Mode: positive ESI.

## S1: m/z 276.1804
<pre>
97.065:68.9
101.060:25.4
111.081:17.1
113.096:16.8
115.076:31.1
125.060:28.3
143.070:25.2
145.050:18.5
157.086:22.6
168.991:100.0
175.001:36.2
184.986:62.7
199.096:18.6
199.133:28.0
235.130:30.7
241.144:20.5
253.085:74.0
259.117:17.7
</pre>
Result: Ion C13H26NO5+, likely [M+NH4]+ of C13H22O5; structure open. It comes off at 6.8 min.
Annotated peaks: 241.144 C13H21O4+ (H2O + NH3 lost); 199.133 C11H19O3+ (C2H7NO2 lost); 199.096 C10H15O4+ (C3H11NO lost); 157.086 C8H13O3+; 145.050 C6H9O4+; 143.070 C7H11O3+; 125.060 C7H9O2+; 115.076 C6H11O2+; 113.096 C7H13O+; 111.081 C7H11O+; 101.060 C5H9O2+; 97.065 C6H9O+

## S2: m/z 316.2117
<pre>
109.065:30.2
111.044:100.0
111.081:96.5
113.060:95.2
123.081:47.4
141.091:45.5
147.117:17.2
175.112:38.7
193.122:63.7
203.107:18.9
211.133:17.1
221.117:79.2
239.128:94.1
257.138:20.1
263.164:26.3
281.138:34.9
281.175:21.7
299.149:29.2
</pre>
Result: Ion C16H30NO5+, likely [M+NH4]+ of C16H26O5; structure open. It comes off at 6.8 min.
Annotated peaks: 281.175 C16H25O4+ (H2O + NH3 lost); 263.164 C16H23O3+ (2 H2O + NH3 lost); 257.138 C13H21O5+ (C3H9N lost); 239.128 C13H19O4+ (C3H11NO lost); 221.117 C13H17O3+ (C3H13NO2 lost); 211.133 C12H19O3+; 203.107 C13H15O2+; 147.117 C11H15+; 141.091 C8H13O2+; 113.060 C6H9O2+; 111.081 C7H11O+; 111.044 C6H7O2+; 109.065 C7H9O+

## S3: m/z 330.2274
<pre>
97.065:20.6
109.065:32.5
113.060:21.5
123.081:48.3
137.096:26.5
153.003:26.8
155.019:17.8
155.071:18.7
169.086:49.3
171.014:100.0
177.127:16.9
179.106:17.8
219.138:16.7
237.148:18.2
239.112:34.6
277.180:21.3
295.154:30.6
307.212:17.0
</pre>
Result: Ion C17H32NO5+, likely [M+NH4]+ of C17H28O5; structure open. It comes off at 6.8 min.
Annotated peaks: 277.180 C17H25O3+ (2 H2O + NH3 lost); 237.148 C14H21O3+ (C3H11NO2 lost); 219.138 C14H19O2+; 179.106 C11H15O2+; 177.127 C12H17O+; 169.086 C9H13O3+; 155.071 C8H11O3+; 113.060 C6H9O2+; 109.065 C7H9O+; 97.065 C6H9O+

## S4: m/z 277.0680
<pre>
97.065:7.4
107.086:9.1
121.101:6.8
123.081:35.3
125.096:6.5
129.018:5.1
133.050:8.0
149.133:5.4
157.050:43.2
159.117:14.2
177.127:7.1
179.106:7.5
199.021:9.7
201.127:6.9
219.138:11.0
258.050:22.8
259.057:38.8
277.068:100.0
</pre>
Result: Losses from the precursor: H2O to 259.057, C6H6 to 199.021. Formula candidates: C12H14NaO6+, score 0.60. Top candidate: [M+Na]+ of C12H14O6. Assuming C12H14NaO6+: fragments: 259.057 C12H12NaO5+, 199.021 C6H8NaO6+, 157.050 C7H9O4+, 133.050 C5H9O4+, 129.018 C5H5O4+, 125.096 C8H13O+, 107.086 C8H11+, 97.065 C6H9O+. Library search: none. It comes off at 6.8 min.

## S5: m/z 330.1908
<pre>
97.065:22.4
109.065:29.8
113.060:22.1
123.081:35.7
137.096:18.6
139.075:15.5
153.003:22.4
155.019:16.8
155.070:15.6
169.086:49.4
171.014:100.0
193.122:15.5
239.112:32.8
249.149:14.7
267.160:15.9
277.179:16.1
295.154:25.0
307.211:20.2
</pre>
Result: Ion C16H28NO6+, likely [M+NH4]+ of C16H24O6; structure open. It comes off at 6.8 min.
Annotated peaks: 295.154 C16H23O5+ (H2O + NH3 lost); 267.160 C15H23O4+ (CH5NO2 lost); 249.149 C15H21O3+ (CH7NO3 lost); 193.122 C12H17O2+; 169.086 C9H13O3+; 155.070 C8H11O3+; 139.075 C8H11O2+; 113.060 C6H9O2+; 109.065 C7H9O+; 97.065 C6H9O+

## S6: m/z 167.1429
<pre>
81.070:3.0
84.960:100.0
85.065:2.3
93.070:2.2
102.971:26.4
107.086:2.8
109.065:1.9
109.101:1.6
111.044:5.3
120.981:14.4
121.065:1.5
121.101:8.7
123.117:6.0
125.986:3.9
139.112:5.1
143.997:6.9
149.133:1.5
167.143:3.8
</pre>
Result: The ion is C11H19O+. Some main peaks are unassigned, so the spectrum may be mixed. It comes off at 6.8 min.

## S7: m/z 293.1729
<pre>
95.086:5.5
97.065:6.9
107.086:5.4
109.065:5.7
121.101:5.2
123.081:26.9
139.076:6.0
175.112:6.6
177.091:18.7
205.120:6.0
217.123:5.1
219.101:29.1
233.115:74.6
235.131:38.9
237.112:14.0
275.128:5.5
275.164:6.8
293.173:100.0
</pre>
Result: Tentative composition C15H26NaO4+. It comes off at 6.9 min.
Annotated peaks: 293.173 C15H26NaO4+ precursor; 237.112 C11H18NaO4+ (C4H8 lost); 235.131 C12H20NaO3+ (C3H6O lost); 233.115 C12H18NaO3+ (C3H8O lost); 205.120 C11H18NaO2+ (C4H8O2 lost); 175.112 C12H15O+; 139.076 C8H11O2+; 109.065 C7H9O+; 107.086 C8H11+; 97.065 C6H9O+; 95.086 C7H11+

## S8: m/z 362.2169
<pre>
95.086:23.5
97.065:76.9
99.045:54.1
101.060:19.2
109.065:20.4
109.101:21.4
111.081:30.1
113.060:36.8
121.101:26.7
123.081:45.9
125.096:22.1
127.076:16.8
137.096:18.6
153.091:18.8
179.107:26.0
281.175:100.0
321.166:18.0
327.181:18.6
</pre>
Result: Ion C17H32NO7+, likely [M+NH4]+ of C17H28O7; structure open. It comes off at 6.9 min.
Annotated peaks: 327.181 C17H27O6+ (H2O + NH3 lost); 281.175 C16H25O4+ (CH7NO3 lost); 179.107 C11H15O2+; 153.091 C9H13O2+; 127.076 C7H11O2+; 125.096 C8H13O+; 113.060 C6H9O2+; 111.081 C7H11O+; 109.101 C8H13+; 109.065 C7H9O+; 101.060 C5H9O2+; 99.045 C5H7O2+; 97.065 C6H9O+; 95.086 C7H11+

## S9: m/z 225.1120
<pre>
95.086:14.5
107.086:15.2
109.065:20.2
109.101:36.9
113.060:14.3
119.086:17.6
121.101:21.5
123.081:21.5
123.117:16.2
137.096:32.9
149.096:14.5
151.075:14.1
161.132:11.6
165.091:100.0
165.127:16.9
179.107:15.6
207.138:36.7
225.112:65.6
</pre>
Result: Ion C12H17O4+, likely [M+H]+ of C12H16O4; structure open. It comes off at 6.9 min.
Annotated peaks: 225.112 C12H17O4+ precursor; 179.107 C11H15O2+ (CH2O2 lost); 165.091 C10H13O2+ (C2H4O2 lost); 151.075 C9H11O2+ (C3H6O2 lost); 149.096 C10H13O+ (C2H4O3 lost); 123.117 C9H15+; 119.086 C9H11+; 113.060 C6H9O2+; 109.101 C8H13+; 109.065 C7H9O+; 107.086 C8H11+; 95.086 C7H11+

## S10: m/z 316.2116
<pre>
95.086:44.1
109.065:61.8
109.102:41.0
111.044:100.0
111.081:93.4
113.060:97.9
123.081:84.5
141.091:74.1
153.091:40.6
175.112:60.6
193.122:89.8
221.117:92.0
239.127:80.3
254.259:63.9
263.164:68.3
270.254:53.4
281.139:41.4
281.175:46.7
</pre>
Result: Ion C16H30NO5+, likely [M+NH4]+ of C16H26O5; structure open. It comes off at 6.9 min.
Annotated peaks: 281.175 C16H25O4+ (H2O + NH3 lost); 263.164 C16H23O3+ (2 H2O + NH3 lost); 221.117 C13H17O3+ (C3H13NO2 lost); 153.091 C9H13O2+; 141.091 C8H13O2+; 113.060 C6H9O2+; 111.081 C7H11O+; 111.044 C6H7O2+; 109.102 C8H13+; 109.065 C7H9O+; 95.086 C7H11+

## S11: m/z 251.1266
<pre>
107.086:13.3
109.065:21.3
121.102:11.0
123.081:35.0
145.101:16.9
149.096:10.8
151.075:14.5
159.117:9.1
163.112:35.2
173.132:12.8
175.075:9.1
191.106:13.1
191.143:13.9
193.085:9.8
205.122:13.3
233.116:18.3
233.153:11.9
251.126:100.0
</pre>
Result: Tentative composition C12H20NaO4+. It comes off at 7.0 min.
Annotated peaks: 251.126 C12H20NaO4+ precursor; 233.116 C12H18NaO3+ (H2O lost); 191.106 C12H15O2+ (H5NaO2 lost); 163.112 C11H15O+ (CH5NaO3 lost); 159.117 C12H15+ (H5NaO4 lost); 151.075 C9H11O2+; 149.096 C10H13O+; 145.101 C11H13+; 109.065 C7H9O+; 107.086 C8H11+

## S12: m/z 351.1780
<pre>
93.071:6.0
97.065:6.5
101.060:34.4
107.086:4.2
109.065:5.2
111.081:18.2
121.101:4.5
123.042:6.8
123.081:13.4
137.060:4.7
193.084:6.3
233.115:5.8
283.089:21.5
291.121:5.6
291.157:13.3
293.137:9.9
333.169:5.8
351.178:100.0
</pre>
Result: Tentative composition C17H28NaO6+. It comes off at 7.0 min.
Annotated peaks: 351.178 C17H28NaO6+ precursor; 333.169 C17H26NaO5+ (H2O lost); 293.137 C14H22NaO5+ (C3H6O lost); 291.157 C15H24NaO4+ (C2H4O2 lost); 291.121 C14H20NaO5+ (C3H8O lost); 233.115 C12H18NaO3+; 193.084 C9H14NaO3+; 137.060 C8H9O2+; 123.042 C5H8NaO2+; 111.081 C7H11O+; 109.065 C7H9O+; 107.086 C8H11+; 101.060 C5H9O2+; 97.065 C6H9O+; 93.071 C7H9+

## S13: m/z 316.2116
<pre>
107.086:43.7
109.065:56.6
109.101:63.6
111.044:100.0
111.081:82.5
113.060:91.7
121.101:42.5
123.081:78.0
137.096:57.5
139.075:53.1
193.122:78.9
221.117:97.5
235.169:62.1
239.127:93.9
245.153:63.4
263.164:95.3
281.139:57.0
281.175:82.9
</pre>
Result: Ion C16H30NO5+, likely [M+NH4]+ of C16H26O5; structure open. It comes off at 7.0 min.
Annotated peaks: 281.175 C16H25O4+ (H2O + NH3 lost); 263.164 C16H23O3+ (2 H2O + NH3 lost); 245.153 C16H21O2+ (H9NO3 lost); 221.117 C13H17O3+ (C3H13NO2 lost); 139.075 C8H11O2+; 113.060 C6H9O2+; 111.081 C7H11O+; 111.044 C6H7O2+; 109.101 C8H13+; 109.065 C7H9O+; 107.086 C8H11+

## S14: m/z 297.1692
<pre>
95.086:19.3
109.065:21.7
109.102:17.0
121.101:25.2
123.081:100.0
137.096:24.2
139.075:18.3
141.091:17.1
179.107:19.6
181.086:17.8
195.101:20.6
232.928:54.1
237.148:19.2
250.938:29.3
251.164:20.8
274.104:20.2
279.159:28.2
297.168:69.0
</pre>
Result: Losses from the precursor: H2O to 279.159, CH2O2 to 251.164, C2H4O2 to 237.148. Small ions: 109.102 C8H13+, 109.065 C7H9O+, 95.086 C7H11+. Formula: undetermined. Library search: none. It comes off at 7.0 min.

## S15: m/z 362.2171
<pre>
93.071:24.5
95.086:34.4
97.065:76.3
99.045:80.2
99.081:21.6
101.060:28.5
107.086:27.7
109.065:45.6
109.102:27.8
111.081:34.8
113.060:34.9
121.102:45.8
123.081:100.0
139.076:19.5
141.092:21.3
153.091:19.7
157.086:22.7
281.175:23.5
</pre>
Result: Ion C17H32NO7+, likely [M+NH4]+ of C17H28O7; structure open. It comes off at 7.0 min.
Annotated peaks: 281.175 C16H25O4+ (CH7NO3 lost); 157.086 C8H13O3+; 153.091 C9H13O2+; 141.092 C8H13O2+; 139.076 C8H11O2+; 113.060 C6H9O2+; 111.081 C7H11O+; 109.102 C8H13+; 109.065 C7H9O+; 107.086 C8H11+; 101.060 C5H9O2+; 99.081 C6H11O+; 99.045 C5H7O2+; 97.065 C6H9O+; 95.086 C7H11+; 93.071 C7H9+

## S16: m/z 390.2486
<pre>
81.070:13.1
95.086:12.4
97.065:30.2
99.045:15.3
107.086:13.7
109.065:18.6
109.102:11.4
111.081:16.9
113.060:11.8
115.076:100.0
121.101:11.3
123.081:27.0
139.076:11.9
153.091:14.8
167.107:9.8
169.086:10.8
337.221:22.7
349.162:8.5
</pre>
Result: Tentative composition C19H36NO7+. It comes off at 7.0 min.
Annotated peaks: 169.086 C9H13O3+; 167.107 C10H15O2+; 153.091 C9H13O2+; 139.076 C8H11O2+; 115.076 C6H11O2+; 113.060 C6H9O2+; 111.081 C7H11O+; 109.102 C8H13+; 109.065 C7H9O+; 107.086 C8H11+; 99.045 C5H7O2+; 97.065 C6H9O+; 95.086 C7H11+; 81.070 C6H9+
Possible structures for C19H32O7 [M+NH4]+ (probability): 0.10 CCOC(=O)C=C(C)CC1OCC(CC2OC2C(C)C(C)O)C(O)C1O; 0.03 C=C(CC1OCC(CC2OC2C(C)C(C)O)C(O)C1O)C(C)C(=O)OC; 0.87 something else

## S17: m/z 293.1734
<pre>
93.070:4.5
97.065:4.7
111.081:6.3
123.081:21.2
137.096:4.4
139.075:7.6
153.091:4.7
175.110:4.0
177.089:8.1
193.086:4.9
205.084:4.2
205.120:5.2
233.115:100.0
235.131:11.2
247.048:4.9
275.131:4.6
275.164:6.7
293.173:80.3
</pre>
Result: Tentative composition C15H26NaO4+. It comes off at 7.1 min.
Annotated peaks: 293.173 C15H26NaO4+ precursor; 275.164 C15H24NaO3+ (H2O lost); 235.131 C12H20NaO3+ (C3H6O lost); 233.115 C12H18NaO3+ (C3H8O lost); 205.120 C11H18NaO2+ (C4H8O2 lost); 205.084 C10H14NaO3+ (C5H12O lost); 177.089 C9H14NaO2+; 175.110 C10H16NaO+; 153.091 C9H13O2+; 139.075 C8H11O2+; 111.081 C7H11O+; 97.065 C6H9O+; 93.070 C7H9+

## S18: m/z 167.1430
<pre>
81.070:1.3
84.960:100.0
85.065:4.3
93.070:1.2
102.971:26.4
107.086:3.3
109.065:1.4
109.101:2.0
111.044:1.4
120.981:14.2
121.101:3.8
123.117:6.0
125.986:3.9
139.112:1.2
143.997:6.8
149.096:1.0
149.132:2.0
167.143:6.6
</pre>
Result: The ion is C11H19O+. Some main peaks are unassigned, so the spectrum may be mixed. It comes off at 7.1 min.

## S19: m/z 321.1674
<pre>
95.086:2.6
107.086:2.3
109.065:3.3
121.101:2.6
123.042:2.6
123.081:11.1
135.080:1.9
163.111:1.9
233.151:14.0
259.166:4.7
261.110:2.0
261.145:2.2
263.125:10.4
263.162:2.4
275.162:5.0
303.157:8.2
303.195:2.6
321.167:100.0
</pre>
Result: Ion C16H26NaO5+, likely [M+Na]+ of C16H26O5; structure open. It comes off at 7.1 min.
Annotated peaks: 321.167 C16H26NaO5+ precursor; 303.157 C16H24NaO4+ (H2O lost); 275.162 C15H24NaO3+ (CH2O2 lost); 263.162 C14H24NaO3+ (C2H2O2 lost); 263.125 C13H20NaO4+ (C3H6O lost); 261.110 C13H18NaO4+ (C3H8O lost); 233.151 C13H22NaO2+ (C3H4O3 lost); 123.042 C5H8NaO2+; 109.065 C7H9O+; 107.086 C8H11+; 95.086 C7H11+

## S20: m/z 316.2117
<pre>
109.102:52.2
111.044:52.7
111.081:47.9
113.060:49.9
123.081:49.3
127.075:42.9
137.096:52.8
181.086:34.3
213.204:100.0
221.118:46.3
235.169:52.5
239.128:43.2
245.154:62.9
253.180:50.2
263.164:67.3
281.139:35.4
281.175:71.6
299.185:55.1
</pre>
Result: The ion is C16H30NO5+. It comes off at 7.1 min.
Annotated peaks: 299.185 C16H27O5+ (NH3 lost); 281.175 C16H25O4+ (H2O + NH3 lost); 263.164 C16H23O3+ (2 H2O + NH3 lost); 253.180 C15H25O3+ (CH5NO2 lost); 245.154 C16H21O2+ (H9NO3 lost); 239.128 C13H19O4+ (C3H11NO lost); 235.169 C15H23O2+ (CH7NO3 lost); 221.118 C13H17O3+ (C3H13NO2 lost); 127.075 C7H11O2+; 113.060 C6H9O2+; 111.081 C7H11O+; 111.044 C6H7O2+; 109.102 C8H13+

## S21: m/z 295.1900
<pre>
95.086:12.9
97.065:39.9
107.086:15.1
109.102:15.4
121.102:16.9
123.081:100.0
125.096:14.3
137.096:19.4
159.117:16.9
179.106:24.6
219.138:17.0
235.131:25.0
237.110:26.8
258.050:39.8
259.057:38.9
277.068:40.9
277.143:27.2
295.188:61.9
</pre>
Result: Tentative composition C17H27O4+. A better scan would help confirm this. It comes off at 7.1 min.
Annotated peaks: 295.188 C17H27O4+ precursor; 219.138 C14H19O2+ (C3H8O2 lost); 179.106 C11H15O2+; 159.117 C12H15+; 125.096 C8H13O+; 109.102 C8H13+; 107.086 C8H11+; 97.065 C6H9O+; 95.086 C7H11+

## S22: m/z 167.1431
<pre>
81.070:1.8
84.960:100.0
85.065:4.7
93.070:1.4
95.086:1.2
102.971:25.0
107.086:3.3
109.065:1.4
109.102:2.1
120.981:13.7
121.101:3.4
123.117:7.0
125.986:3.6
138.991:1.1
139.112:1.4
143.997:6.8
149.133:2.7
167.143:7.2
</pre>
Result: The ion is C11H19O+. Some main peaks are unassigned, so the spectrum may be mixed. It comes off at 7.2 min.

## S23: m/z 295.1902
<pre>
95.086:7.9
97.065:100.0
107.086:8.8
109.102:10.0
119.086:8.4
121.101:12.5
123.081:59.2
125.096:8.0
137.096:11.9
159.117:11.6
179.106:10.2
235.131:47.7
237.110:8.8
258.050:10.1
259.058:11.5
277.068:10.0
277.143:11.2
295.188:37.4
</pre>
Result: Ion C17H27O4+, likely [M+H]+ of C17H26O4; structure open. A better scan would help confirm this. It comes off at 7.2 min.
Annotated peaks: 295.188 C17H27O4+ precursor; 179.106 C11H15O2+; 159.117 C12H15+; 125.096 C8H13O+; 119.086 C9H11+; 109.102 C8H13+; 107.086 C8H11+; 97.065 C6H9O+; 95.086 C7H11+

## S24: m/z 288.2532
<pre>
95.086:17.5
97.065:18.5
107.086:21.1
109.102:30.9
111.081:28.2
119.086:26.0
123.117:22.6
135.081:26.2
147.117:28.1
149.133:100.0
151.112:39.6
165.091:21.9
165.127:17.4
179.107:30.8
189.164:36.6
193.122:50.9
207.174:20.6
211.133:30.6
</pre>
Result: Formula: undetermined. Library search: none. It comes off at 7.2 min.

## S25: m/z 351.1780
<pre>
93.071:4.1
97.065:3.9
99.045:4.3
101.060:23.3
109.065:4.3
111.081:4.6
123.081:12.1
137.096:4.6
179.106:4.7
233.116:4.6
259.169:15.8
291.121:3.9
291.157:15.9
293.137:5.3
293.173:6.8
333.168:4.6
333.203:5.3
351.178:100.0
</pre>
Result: Tentative composition C17H28NaO6+. It comes off at 7.2 min.
Annotated peaks: 351.178 C17H28NaO6+ precursor; 333.168 C17H26NaO5+ (H2O lost); 293.173 C15H26NaO4+ (C2H2O2 lost); 293.137 C14H22NaO5+ (C3H6O lost); 291.157 C15H24NaO4+ (C2H4O2 lost); 291.121 C14H20NaO5+ (C3H8O lost); 259.169 C17H23O2+ (H5NaO4 lost); 233.116 C12H18NaO3+; 179.106 C9H16NaO2+; 111.081 C7H11O+; 109.065 C7H9O+; 101.060 C5H9O2+; 99.045 C5H7O2+; 97.065 C6H9O+; 93.071 C7H9+

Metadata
Mass spectrometer: Q Exactive
Sample: run type: blank; method: IODA acquisition, positive mode
Study: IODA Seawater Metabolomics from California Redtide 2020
